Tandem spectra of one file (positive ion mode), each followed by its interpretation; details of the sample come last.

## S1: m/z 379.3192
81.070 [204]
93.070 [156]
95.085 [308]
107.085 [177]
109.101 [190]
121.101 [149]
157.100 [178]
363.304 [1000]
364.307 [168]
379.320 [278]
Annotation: Ion C24H43O3+, likely [M+H]+ of C24H42O3; structure open. A better scan would help confirm this. Estimated probability 0.89. Retention 15.7 min.

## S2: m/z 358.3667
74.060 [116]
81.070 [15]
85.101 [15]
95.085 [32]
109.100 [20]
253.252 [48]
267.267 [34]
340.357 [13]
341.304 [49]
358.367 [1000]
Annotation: Precursor loses H2O to 340.357. Tentative composition C22H48NO2+. A better scan would help confirm this. Estimated probability 0.83. Retention 15.4 min.
Structure candidates for C22H44O2 [M+NH4]+, most likely first: Butyl stearate, CCCCCCCCCCCCCCCCCC(=O)OCCCC: 0.08; behenic-acid, CCCCCCCCCCCCCCCCCCCCCC(=O)O: 0.03; none of these: 0.89

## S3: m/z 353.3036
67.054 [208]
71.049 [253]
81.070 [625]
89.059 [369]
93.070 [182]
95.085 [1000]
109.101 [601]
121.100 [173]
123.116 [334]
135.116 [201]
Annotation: Fragments: 123.116 C9H15+, 109.101 C8H13+, 95.085 C7H11+, 81.070 C6H9+. Probably MG 19:1, C22H42O4, as [M+H-H2O]+. Estimated probability 0.79. Retention 15.3 min.

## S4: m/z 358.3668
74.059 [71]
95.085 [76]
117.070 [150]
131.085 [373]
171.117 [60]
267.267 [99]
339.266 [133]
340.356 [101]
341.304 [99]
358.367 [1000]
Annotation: Precursor loses H2O to 340.356. Ion formula C22H48NO2+; adduct and structure open. A better scan would help confirm this. Retention 15.7 min.

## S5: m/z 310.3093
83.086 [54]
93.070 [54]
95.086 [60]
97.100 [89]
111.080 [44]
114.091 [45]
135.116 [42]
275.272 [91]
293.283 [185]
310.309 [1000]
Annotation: Precursor loses NH3 to 293.283, H2O + NH3 to 275.272. Fragments: 293.283 C20H37O+, 275.272 C20H35+. Ion C20H40NO+, likely [M+H]+ of C20H39NO; structure open. Estimated probability 0.81. Retention 15.6 min.

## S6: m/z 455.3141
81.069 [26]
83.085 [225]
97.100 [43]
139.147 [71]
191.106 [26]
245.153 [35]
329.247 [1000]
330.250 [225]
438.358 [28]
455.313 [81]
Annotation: Tentative composition C29H43O4+. Estimated probability 0.51. Retention 15.4 min.

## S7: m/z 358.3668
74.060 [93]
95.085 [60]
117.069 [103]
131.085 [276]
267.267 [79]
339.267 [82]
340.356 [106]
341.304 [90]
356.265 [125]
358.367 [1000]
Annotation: Precursor loses H2O to 340.356. Ion formula C22H48NO2+; adduct and structure open. A better scan would help confirm this. Retention 15.8 min.

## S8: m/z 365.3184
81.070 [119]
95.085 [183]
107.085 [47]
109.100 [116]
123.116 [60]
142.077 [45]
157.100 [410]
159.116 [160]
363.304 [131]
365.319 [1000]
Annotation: Assigned ions: 157.100 C12H13+, 95.085 C7H11+. Tentative composition C27H41+. Estimated probability 0.78. Retention 15.7 min.

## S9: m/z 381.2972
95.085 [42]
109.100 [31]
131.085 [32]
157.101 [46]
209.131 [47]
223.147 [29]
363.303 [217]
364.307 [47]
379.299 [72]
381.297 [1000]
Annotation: Ion formula C21H42NaO4+; adduct and structure open. Another ion of the same compound would help confirm this. Retention 15.6 min.

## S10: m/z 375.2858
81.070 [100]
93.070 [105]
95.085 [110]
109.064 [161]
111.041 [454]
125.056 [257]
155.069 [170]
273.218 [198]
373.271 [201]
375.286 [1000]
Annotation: Ion C22H40NaO3+, likely [M+Na]+ of C22H40O3; structure open. Estimated probability 0.76. Retention 15.3 min.

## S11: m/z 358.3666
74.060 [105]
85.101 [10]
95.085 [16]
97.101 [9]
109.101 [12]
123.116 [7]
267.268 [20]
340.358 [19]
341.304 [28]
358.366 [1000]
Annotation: Tentative composition C22H48NO2+. A better scan would help confirm this. Estimated probability 0.77. Retention 15.5 min.

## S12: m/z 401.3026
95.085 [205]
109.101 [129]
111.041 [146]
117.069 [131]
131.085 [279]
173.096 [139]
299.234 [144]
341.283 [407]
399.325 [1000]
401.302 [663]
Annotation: Ion C24H42NaO3+, likely [M+Na]+ of C24H42O3; structure open. Another ion of the same compound would help confirm this. Estimated probability 0.85. Retention 15.7 min.

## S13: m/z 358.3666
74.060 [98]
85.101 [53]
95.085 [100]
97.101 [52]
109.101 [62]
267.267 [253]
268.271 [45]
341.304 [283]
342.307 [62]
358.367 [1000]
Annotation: Tentative composition C22H48NO2+. A better scan would help confirm this. Retention 15.5 min.

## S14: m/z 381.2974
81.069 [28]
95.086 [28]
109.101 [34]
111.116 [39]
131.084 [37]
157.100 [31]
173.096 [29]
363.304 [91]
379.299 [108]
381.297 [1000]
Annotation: Ion formula C21H42NaO4+; adduct and structure open. Another ion of the same compound would help confirm this. Retention 15.6 min.

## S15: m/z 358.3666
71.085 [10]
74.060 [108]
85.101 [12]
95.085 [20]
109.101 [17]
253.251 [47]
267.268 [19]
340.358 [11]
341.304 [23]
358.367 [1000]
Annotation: Ion C22H48NO2+, likely [M+H]+ of C22H47NO2; structure open. A better scan would help confirm this. Estimated probability 0.82. Retention 15.3 min.

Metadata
Source: Discodermia (sponge)
Extract: dichloromethane-methanol (1:1)
Method: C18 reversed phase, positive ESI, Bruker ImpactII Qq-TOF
Setting: Solomon Islands
Material: frozen sponge tissue
Data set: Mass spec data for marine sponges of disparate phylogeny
